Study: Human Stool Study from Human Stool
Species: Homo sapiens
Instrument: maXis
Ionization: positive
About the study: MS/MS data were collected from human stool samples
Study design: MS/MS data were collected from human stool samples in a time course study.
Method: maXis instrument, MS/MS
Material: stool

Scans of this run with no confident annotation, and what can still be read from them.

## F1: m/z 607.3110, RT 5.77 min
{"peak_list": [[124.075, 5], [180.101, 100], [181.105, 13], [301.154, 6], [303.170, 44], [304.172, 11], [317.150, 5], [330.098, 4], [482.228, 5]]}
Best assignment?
C33H43N4O7+; most likely C33H42N4O7 as [M+H]+. No structure assigned. Class: Tetrapyrroles and derivatives.
Peaks:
124.075 = C7H10NO+
180.101 = C10H14NO2+
301.154 = C17H21N2O3+
303.170 = C17H23N2O3+
330.098 = C17H16NO6+

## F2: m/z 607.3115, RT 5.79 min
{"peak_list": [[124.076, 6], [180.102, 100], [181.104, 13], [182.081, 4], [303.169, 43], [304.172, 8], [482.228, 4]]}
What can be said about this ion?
C33H43N4O7+; most likely C33H42N4O7 as [M+H]+. No structure assigned. Class: Tetrapyrroles and derivatives.
Peaks:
124.076 = C7H10NO+
180.102 = C10H14NO2+
182.081 = C9H12NO3+

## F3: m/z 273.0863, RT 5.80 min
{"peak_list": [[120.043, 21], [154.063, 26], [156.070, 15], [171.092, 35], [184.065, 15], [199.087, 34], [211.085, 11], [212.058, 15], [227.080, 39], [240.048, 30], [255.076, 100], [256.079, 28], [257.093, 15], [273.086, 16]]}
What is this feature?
Tentative composition C14H13N2O4+. A better scan would help confirm this.
Peaks:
120.043 = C7H6NO+ (loss of C7H7NO3)
171.092 = C11H11N2+ (loss of C3H2O4)
199.087 = C12H11N2O+ (loss of C2H2O3)
211.085 = C13H11N2O+ (loss of CH2O3)
227.080 = C13H11N2O2+ (loss of CH2O2)
255.076 = C14H11N2O3+ (loss of H2O)
273.086 = precursor

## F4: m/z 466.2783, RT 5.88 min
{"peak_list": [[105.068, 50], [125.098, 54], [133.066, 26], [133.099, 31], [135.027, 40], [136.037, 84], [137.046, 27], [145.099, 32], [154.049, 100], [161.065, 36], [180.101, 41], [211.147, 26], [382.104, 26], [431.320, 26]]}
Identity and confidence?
Tentative composition C25H40NO7+. A better scan would help confirm this.
Peaks:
105.068 = C8H9+
133.066 = C9H9O+
137.046 = C4H9O5+
145.099 = C11H13+
154.049 = C7H8NO3+
180.101 = C10H14NO2+
211.147 = C16H19+

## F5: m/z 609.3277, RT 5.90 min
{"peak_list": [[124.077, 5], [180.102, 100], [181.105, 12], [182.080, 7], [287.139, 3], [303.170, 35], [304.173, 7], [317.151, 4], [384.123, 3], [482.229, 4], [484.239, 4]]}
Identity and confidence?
C33H45N4O7+; most likely C33H44N4O7 as [M+H]+. No structure assigned. Class: Tetrapyrroles and derivatives.
Peaks:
124.077 = C7H10NO+
180.102 = C10H14NO2+
182.080 = C9H12NO3+
484.239 = C26H34N3O6+ (loss of C7H11NO)
Possible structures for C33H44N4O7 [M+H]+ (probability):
CCC1=C(C)C(Cc2[nH]c(Cc3[nH]c(CC4NC(=O)C(C)=C4CCO)c(C)c3CCC(=O)O)c(CCC(=O)O)c2C)NC1=O, p=0.30
CC=C1C(=O)NC(Cc2[nH]c(Cc3[nH]c(=CC4NC(=O)C(C)C4CC)c(=CO)c3CCC(=O)O)c(CCC(=O)O)c2C)C1C, p=0.04
CCC1C(=O)NC(Cc2[nH]c(Cc3[nH]c(C=C4NC(=O)C(C)C4CC)c(C)c3CCC(=O)O)c(CCC(=O)O)c2C)C1=CO, p=0.04
none of these, p=0.62

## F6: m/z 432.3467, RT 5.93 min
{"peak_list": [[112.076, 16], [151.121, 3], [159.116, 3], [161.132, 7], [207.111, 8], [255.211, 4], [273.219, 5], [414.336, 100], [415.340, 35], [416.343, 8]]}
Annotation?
[M+H]+ of C27H45NO3; a weak lead is CC1CNC2C(C)C3C(CC4C5CCC6CC(O)CCC6(C)C5CCC43C)OC2(O)C1 or something close to it.
Peaks:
112.076 = C6H10NO+
161.132 = C12H17+
255.211 = C19H27+ (loss of C8H19NO3)
273.219 = C19H29O+ (loss of C8H17NO2)
414.336 = C27H44NO2+ (loss of H2O)
Possible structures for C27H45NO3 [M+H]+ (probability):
CC1CNC2C(C)C3C(CC4C5CCC6CC(O)CCC6(C)C5CCC43C)OC2(O)C1, p=0.35
CC1CNC2(CC1O)OC1CC3C4CCC5CC(O)CCC5(C)C4CCC3(C)C1C2C, p=0.06
Peimine, CC1CCC2N(C1)CC1C3CC4C(CC(O)C5CC(O)CCC54C)C3CCC1C2(C)O, p=0.03
none of these, p=0.56

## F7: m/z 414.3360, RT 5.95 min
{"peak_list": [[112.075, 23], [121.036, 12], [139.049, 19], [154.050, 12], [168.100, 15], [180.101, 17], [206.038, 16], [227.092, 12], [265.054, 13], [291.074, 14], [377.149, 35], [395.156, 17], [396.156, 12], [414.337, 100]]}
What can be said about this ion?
Tentative composition C27H44NO2+. A better scan would help confirm this. Much of the strong signal is not assigned to this ion.

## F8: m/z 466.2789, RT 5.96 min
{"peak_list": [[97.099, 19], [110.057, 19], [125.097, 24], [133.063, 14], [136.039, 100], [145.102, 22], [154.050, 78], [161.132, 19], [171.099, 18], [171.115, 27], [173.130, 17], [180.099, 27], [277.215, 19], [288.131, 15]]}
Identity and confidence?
Tentative composition C25H40NO7+.
Peaks:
97.099 = C7H13+
125.097 = C8H13O+
133.063 = C9H9O+
136.039 = C7H6NO2+
145.102 = C11H13+
154.050 = C7H8NO3+
161.132 = C12H17+
171.115 = C13H15+
277.215 = C18H29O2+ (loss of C7H11NO5)

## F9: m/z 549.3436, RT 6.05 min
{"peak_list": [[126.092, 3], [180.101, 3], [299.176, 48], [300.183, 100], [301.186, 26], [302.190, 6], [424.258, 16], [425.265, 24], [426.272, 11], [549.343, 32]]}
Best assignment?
C32H45N4O4+; most likely C32H44N4O4 as [M+H]+. No structure assigned. A better scan would help confirm this.
Peaks:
425.265 = C27H37O4+ (loss of C5H8N4)
549.343 = precursor

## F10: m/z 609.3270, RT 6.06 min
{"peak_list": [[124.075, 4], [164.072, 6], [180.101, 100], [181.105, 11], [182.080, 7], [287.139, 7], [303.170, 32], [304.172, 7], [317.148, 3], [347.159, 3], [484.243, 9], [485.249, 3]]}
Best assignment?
C33H45N4O7+; most likely C33H44N4O7 as [M+H]+. No structure assigned.
Peaks:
124.075 = C7H10NO+
164.072 = C9H10NO2+
180.101 = C10H14NO2+
287.139 = C16H19N2O3+
303.170 = C17H23N2O3+
Possible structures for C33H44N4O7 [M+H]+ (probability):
CCC1=C(C)C(Cc2[nH]c(Cc3[nH]c(CC4NC(=O)C(C)=C4CCO)c(C)c3CCC(=O)O)c(CCC(=O)O)c2C)NC1=O, p=0.30
CC=C1C(=O)NC(Cc2[nH]c(Cc3[nH]c(=CC4NC(=O)C(C)C4CC)c(=CO)c3CCC(=O)O)c(CCC(=O)O)c2C)C1C, p=0.04
CCC1C(=O)NC(Cc2[nH]c(Cc3[nH]c(C=C4NC(=O)C(C)C4CC)c(C)c3CCC(=O)O)c(CCC(=O)O)c2C)C1=CO, p=0.04
none of these, p=0.62

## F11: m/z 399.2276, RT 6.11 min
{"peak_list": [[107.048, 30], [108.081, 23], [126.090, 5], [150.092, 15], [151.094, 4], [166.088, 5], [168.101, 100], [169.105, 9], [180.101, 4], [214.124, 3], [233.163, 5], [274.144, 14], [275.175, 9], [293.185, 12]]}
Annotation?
C23H31N2O4+; most likely C23H30N2O4 as [M+H]+. No structure assigned.
Peaks:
107.048 = C7H7O+
108.081 = C7H10N+
126.090 = C7H12NO+
150.092 = C9H12NO+
166.088 = C9H12NO2+
168.101 = C9H14NO2+
233.163 = C14H21N2O+ (loss of C9H10O3)
274.144 = C16H20NO3+ (loss of C7H11NO)
275.175 = C16H23N2O2+ (loss of C7H8O2)
293.185 = C16H25N2O3+ (loss of C7H6O)

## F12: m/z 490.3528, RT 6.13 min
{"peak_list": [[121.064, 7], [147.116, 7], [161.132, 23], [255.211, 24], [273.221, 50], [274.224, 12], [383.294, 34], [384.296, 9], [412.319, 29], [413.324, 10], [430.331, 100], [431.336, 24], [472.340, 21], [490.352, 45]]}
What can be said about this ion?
Tentative composition C29H48NO5+. A better scan would help confirm this.
Peaks:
121.064 = C8H9O+
147.116 = C11H15+
161.132 = C12H17+
255.211 = C19H27+
273.221 = C19H29O+
383.294 = C26H39O2+ (loss of C3H9NO3)
412.319 = C27H42NO2+ (loss of C2H6O3)
430.331 = C27H44NO3+ (loss of C2H4O2)
472.340 = C29H46NO4+ (loss of H2O)
490.352 = precursor

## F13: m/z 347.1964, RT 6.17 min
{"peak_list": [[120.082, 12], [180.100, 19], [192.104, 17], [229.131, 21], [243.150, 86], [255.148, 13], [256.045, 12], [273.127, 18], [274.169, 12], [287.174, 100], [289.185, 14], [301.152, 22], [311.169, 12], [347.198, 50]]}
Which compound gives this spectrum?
C19H27N2O4+; most likely C19H26N2O4 as [M+H]+. No structure assigned. A better scan would help confirm this.
Peaks:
120.082 = C8H10N+
180.100 = C10H14NO2+ (loss of C9H13NO2)
192.104 = C11H14NO2+ (loss of C8H13NO2)
229.131 = C14H17N2O+ (loss of C5H10O3)
243.150 = C15H19N2O+ (loss of C4H8O3)
255.148 = C16H19N2O+ (loss of C3H8O3)
287.174 = C17H23N2O2+ (loss of C2H4O2)
301.152 = C17H21N2O3+ (loss of C2H6O)
347.198 = precursor

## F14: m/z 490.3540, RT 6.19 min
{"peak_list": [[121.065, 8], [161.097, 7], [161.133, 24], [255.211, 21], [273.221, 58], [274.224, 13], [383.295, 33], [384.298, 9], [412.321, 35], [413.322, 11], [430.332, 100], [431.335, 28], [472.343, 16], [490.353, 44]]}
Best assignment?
Tentative composition C29H48NO5+. A better scan would help confirm this.
Peaks:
121.065 = C8H9O+
161.097 = C11H13O+
161.133 = C12H17+
255.211 = C19H27+
273.221 = C19H29O+
383.295 = C26H39O2+ (loss of C3H9NO3)
412.321 = C27H42NO2+ (loss of C2H6O3)
430.332 = C27H44NO3+ (loss of C2H4O2)
472.343 = C29H46NO4+ (loss of H2O)
490.353 = precursor

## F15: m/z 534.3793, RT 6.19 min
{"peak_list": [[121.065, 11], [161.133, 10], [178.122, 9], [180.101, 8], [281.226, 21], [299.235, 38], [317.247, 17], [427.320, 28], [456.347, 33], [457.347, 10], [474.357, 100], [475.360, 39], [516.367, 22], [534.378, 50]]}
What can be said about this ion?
C31H52NO6+; most likely C31H51NO6 as [M+H]+. No structure assigned.
Peaks:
121.065 = C8H9O+
161.133 = C12H17+
178.122 = C11H16NO+
180.101 = C10H14NO2+
281.226 = C21H29+
299.235 = C21H31O+
317.247 = C21H33O2+
427.320 = C28H43O3+ (loss of C3H9NO3)
456.347 = C29H46NO3+ (loss of C2H6O3)
474.357 = C29H48NO4+ (loss of C2H4O2)
516.367 = C31H50NO5+ (loss of H2O)
534.378 = precursor

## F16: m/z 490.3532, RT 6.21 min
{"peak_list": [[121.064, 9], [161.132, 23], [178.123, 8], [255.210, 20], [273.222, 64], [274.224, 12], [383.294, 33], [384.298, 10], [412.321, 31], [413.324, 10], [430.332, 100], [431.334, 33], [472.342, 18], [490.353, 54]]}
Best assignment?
Tentative composition C29H48NO5+. A better scan would help confirm this.
Peaks:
121.064 = C8H9O+
161.132 = C12H17+
178.123 = C11H16NO+
255.210 = C19H27+
273.222 = C19H29O+
383.294 = C26H39O2+ (loss of C3H9NO3)
412.321 = C27H42NO2+ (loss of C2H6O3)
430.332 = C27H44NO3+ (loss of C2H4O2)
472.342 = C29H46NO4+ (loss of H2O)
490.353 = precursor

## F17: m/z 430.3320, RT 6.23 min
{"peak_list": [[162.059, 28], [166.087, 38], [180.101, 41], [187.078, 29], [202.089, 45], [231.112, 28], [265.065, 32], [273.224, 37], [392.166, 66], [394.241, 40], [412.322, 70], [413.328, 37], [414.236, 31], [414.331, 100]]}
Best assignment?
Tentative composition C27H44NO3+. Much of the strong signal is not assigned to this ion.

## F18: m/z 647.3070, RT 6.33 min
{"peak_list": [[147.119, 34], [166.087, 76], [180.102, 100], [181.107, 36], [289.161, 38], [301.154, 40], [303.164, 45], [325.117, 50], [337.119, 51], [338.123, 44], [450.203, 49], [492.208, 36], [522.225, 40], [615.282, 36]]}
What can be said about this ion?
C35H43N4O8+; most likely C35H42N4O8 as [M+H]+. No structure assigned. A better scan would help confirm this.
Peaks:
166.087 = C9H12NO2+
180.102 = C10H14NO2+
301.154 = C17H21N2O3+
303.164 = C12H23N4O5+
338.123 = C16H20NO7+
492.208 = C27H30N3O6+ (loss of C8H13NO2)
615.282 = C34H39N4O7+ (loss of CH4O)
Possible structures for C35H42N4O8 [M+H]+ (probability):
CCC1=C(C)C(Cc2[nH]c(C3c4[nH]c(Cc5[nH]c(C=O)c(C)c5CCO)c(C)c4C(=O)C3C(=O)OC)c(CCC(=O)O)c2C)NC1=O (in silico), p=0.12
C=CC1=C(C)C(Cc2[nH]c(C3c4[nH]c(CC5(CO)NC(=O)C(C)=C5CC)c(C)c4C(=O)C3C(=O)OC)c(CCC(=O)O)c2C)NC1=O, p=0.04
C=CC1=C(C)C(Cc2[nH]c(C3c4[nH]c(CC5=C(CC)C(C)(CO)C(=O)N5)c(C)c4C(=O)C3C(=O)OC)c(CCC(=O)O)c2C)NC1=O, p=0.04
none of these, p=0.80

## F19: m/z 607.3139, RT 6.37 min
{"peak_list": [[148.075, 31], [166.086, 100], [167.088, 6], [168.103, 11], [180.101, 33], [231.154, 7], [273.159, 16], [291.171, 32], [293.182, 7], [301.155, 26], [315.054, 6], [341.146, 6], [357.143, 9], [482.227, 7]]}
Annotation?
Tentative composition C33H43N4O7+.
Peaks:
148.075 = C9H10NO+
166.086 = C9H12NO2+
168.103 = C9H14NO2+
180.101 = C10H14NO2+
273.159 = C16H21N2O2+

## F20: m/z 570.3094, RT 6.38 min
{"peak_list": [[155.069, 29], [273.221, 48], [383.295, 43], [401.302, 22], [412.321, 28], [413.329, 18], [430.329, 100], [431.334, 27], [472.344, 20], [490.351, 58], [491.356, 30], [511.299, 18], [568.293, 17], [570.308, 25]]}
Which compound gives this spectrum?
Tentative composition C29H48NO8S+.
Peaks:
155.069 = C8H11O3+
273.221 = C19H29O+
401.302 = C26H41O3+ (loss of C3H7NO5S)
472.344 = C29H46NO4+ (loss of H2O4S)
490.351 = C29H48NO5+ (loss of SO3)
570.308 = precursor

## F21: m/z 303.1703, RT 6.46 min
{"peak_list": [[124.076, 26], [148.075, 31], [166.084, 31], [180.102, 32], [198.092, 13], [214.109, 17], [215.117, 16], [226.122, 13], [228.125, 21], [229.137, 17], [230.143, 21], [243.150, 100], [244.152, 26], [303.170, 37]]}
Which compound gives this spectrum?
C17H23N2O3+; most likely C17H22N2O3 as [M+H]+. No structure assigned.
Peaks:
124.076 = C7H10NO+ (loss of C10H13NO2)
148.075 = C9H10NO+ (loss of C8H13NO2)
166.084 = C9H12NO2+ (loss of C8H11NO)
180.102 = C10H14NO2+ (loss of C7H9NO)
198.092 = C13H12NO+ (loss of C4H11NO2)
215.117 = C13H15N2O+ (loss of C4H8O2)
226.122 = C15H16NO+ (loss of C2H7NO2)
243.150 = C15H19N2O+ (loss of C2H4O2)
303.170 = precursor

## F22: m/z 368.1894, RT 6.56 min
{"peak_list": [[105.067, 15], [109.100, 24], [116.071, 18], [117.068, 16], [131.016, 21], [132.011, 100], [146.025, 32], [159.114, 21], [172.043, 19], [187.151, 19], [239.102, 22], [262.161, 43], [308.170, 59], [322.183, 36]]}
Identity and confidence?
Tentative composition C19H30NO4S+.
Peaks:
109.100 = C8H13+
116.071 = C5H10NO2+
117.068 = C9H9+
131.016 = C5H7O2S+
132.011 = C4H6NO2S+
172.043 = C7H10NO2S+ (loss of C12H20O2)
187.151 = C11H23S+ (loss of C8H7NO4)
308.170 = C17H26NO2S+ (loss of C2H4O2)
322.183 = C18H28NO2S+ (loss of CH2O2)
Possible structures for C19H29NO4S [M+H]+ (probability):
COC(=O)C(C)C(CCC(C)c1ccc(C)cc1)SCC(N)C(=O)O (in silico), p=0.05
COC(=O)C(CC1CCCCC1)NS(=O)(=O)c1ccc(C(C)C)cc1, p=0.03
CC12CCC3C(=C1CCC(OS(N)(=O)=O)C2)CCC1CC(=O)CC13C, p=0.03
none of these, p=0.89

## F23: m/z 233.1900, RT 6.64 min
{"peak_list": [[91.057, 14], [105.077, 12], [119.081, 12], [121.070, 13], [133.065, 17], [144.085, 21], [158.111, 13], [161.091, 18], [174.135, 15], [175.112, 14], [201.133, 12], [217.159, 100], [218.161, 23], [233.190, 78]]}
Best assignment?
Tentative composition C16H25O+.
Peaks:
133.065 = C9H9O+ (loss of C7H16)
175.112 = C12H15O+ (loss of C4H10)
217.159 = C15H21O+ (loss of CH4)
233.190 = precursor

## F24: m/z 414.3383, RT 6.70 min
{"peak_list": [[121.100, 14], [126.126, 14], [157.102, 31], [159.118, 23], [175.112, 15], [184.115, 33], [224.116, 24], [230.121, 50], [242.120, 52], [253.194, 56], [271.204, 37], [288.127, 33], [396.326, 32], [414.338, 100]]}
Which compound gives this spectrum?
Composition C27H44NO2+; not identified further.

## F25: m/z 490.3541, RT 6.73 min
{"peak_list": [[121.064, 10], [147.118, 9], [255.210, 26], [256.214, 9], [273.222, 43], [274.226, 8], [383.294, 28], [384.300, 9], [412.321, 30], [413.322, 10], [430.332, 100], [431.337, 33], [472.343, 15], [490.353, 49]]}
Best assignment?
Composition C29H48NO5+; not identified further. A better scan would help confirm this.
Peaks:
121.064 = C8H9O+
147.118 = C11H15+
255.210 = C19H27+
273.222 = C19H29O+
383.294 = C26H39O2+ (loss of C3H9NO3)
412.321 = C27H42NO2+ (loss of C2H6O3)
430.332 = C27H44NO3+ (loss of C2H4O2)
472.343 = C29H46NO4+ (loss of H2O)
490.353 = precursor

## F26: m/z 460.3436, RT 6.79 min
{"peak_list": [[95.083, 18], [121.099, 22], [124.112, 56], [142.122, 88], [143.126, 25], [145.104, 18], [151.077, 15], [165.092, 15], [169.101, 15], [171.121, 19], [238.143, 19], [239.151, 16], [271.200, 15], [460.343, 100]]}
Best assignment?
Tentative composition C28H46NO4+. A better scan would help confirm this.
Peaks:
124.112 = C8H14N+
142.122 = C8H16NO+
151.077 = C9H11O2+
165.092 = C10H13O2+
169.101 = C13H13+
238.143 = C13H20NO3+
460.343 = precursor

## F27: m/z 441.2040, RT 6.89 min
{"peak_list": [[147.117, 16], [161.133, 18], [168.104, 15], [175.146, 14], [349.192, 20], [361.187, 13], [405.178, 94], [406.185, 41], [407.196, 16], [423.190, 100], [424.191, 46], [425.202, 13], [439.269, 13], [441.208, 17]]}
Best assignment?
Tentative composition C24H29N2O6+. A better scan would help confirm this.
Peaks:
147.117 = C11H15+
161.133 = C12H17+
168.104 = C9H14NO2+
175.146 = C13H19+
349.192 = C22H25N2O2+ (loss of C2H4O4)
405.178 = C24H25N2O4+ (loss of 2 H2O)
423.190 = C24H27N2O5+ (loss of H2O)

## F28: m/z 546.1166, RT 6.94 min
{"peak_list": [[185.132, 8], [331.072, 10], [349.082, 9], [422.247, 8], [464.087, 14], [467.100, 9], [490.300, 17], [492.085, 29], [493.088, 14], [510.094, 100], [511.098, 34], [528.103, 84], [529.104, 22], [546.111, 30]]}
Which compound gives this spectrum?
C27H20N3O10+; most likely C27H19N3O10 as [M+H]+. No structure assigned. A better scan would help confirm this.
Peaks:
464.087 = C26H14N3O6+ (loss of CH6O4)
492.085 = C27H14N3O7+ (loss of 3 H2O)
493.088 = C24H17N2O10+ (loss of C3H3N)
510.094 = C27H16N3O8+ (loss of 2 H2O)
528.103 = C27H18N3O9+ (loss of H2O)
546.111 = precursor
Possible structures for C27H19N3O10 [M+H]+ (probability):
O=C(O)c1cc(N=C2C=C(Nc3ccc(O)c(C(=O)O)c3)C(=Nc3ccc(O)c(C(=O)O)c3)C=C2O)ccc1O, p=0.13
none of these, p=0.87

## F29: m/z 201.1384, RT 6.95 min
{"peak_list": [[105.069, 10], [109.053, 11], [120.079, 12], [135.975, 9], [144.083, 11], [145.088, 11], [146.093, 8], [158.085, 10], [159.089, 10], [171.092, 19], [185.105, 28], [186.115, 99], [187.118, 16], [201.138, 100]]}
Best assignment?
Tentative composition C13H17N2+.
Peaks:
105.069 = C8H9+ (loss of C5H8N2)
120.079 = C8H10N+ (loss of C5H7N)
171.092 = C11H11N2+ (loss of C2H6)
201.138 = precursor
